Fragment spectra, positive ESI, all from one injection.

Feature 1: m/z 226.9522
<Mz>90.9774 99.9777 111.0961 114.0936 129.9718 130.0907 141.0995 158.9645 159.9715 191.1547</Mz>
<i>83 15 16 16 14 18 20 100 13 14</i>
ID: Likely inorganic or metal-containing ion. A better scan would help confirm this. Eluted at 9.8 min.

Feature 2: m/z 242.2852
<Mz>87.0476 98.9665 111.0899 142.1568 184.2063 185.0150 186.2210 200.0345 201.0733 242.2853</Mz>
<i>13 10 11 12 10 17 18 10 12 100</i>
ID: Composition C16H36N+; not identified further. Eluted at 9.8 min.

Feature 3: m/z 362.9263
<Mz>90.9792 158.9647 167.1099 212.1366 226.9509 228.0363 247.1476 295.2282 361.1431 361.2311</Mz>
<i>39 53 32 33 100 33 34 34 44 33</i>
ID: Likely inorganic or metal-containing ion. A better scan would help confirm this. Eluted at 9.8 min.

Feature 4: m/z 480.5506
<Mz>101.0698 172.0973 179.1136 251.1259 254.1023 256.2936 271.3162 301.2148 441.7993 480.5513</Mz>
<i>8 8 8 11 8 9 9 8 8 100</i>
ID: Ion formula probably C33H70N+. Eluted at 9.9 min.

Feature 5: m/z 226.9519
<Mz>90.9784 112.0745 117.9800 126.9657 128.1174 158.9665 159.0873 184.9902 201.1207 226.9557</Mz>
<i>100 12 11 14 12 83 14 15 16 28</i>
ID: Probably not a sample metabolite as such: salt cluster ion, C3HO4F3Na3+. A better scan would help confirm this. Eluted at 9.9 min.

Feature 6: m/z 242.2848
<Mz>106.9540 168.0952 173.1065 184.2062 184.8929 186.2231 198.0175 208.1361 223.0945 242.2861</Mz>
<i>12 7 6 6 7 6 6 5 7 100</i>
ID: Ion formula probably C16H36N+. Eluted at 9.9 min.

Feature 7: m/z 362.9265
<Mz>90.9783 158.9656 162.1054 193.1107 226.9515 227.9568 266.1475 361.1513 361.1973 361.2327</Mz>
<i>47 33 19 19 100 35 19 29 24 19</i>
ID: Likely inorganic or metal-containing ion. A better scan would help confirm this. Eluted at 9.9 min.

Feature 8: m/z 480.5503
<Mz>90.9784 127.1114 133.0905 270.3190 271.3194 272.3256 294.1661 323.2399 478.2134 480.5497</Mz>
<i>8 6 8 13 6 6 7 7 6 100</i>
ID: Ion formula probably C33H70N+. A better scan would help confirm this. Eluted at 9.9 min.

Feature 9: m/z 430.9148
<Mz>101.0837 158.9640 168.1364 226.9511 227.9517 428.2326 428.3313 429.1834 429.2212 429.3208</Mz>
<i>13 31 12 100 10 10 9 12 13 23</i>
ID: Likely inorganic or metal-containing ion. A better scan would help confirm this. Eluted at 9.9 min.

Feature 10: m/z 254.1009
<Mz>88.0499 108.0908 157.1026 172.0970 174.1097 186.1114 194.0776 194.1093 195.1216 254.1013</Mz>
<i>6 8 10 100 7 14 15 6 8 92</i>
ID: C10H17NNaO5+; most likely C10H17NO5 as [M+Na]+. No structure assigned. A better scan would help confirm this. Eluted at 9.9 min.
Annotated peaks: 254.1013 C10H17NNaO5+ precursor; 194.0776 C8H13NNaO3+; 186.1114 C9H16NO3+; 172.0970 C8H14NO3+
Chance of each structure for C10H17NO5 [M+Na]+: 2-[acetyl(2-acetyloxyethyl)amino]ethyl acetate, CC(=O)OCCN(CCOC(C)=O)C(C)=O, p=0.33; 1-(2-acetyloxypropanoylamino)propan-2-yl acetate, CC(=O)OC(C)CNC(=O)C(C)OC(C)=O, p=0.03; not listed, p=0.64

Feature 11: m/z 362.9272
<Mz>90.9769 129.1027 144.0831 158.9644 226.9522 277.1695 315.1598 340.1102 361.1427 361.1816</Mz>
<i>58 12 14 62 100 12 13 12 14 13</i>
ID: Likely inorganic or metal-containing ion. Eluted at 9.9 min.

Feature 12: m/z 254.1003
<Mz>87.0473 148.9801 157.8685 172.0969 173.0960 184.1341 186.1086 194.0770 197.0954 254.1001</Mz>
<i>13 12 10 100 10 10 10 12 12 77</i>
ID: C10H17NNaO5+; most likely C10H17NO5 as [M+Na]+. No structure assigned. A better scan would help confirm this. Eluted at 9.9 min.
Annotated peaks: 254.1001 C10H17NNaO5+ precursor; 172.0969 C8H14NO3+
Chance of each structure for C10H17NO5 [M+Na]+: 2-[acetyl(2-acetyloxyethyl)amino]ethyl acetate, CC(=O)OCCN(CCOC(C)=O)C(C)=O, p=0.33; 1-(2-acetyloxypropanoylamino)propan-2-yl acetate, CC(=O)OC(C)CNC(=O)C(C)OC(C)=O, p=0.03; not listed, p=0.64

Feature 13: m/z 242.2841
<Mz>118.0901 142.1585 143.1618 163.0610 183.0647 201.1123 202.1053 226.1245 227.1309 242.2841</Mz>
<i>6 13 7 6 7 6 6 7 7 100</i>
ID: Composition C16H36N+; not identified further. Eluted at 9.9 min.

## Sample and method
Source: Homo sapiens
Acquired on: maXis
Preparation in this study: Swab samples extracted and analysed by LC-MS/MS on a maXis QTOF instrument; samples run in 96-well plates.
Material: skin of right hand
Project: Amazon skin and environmental samples
Repository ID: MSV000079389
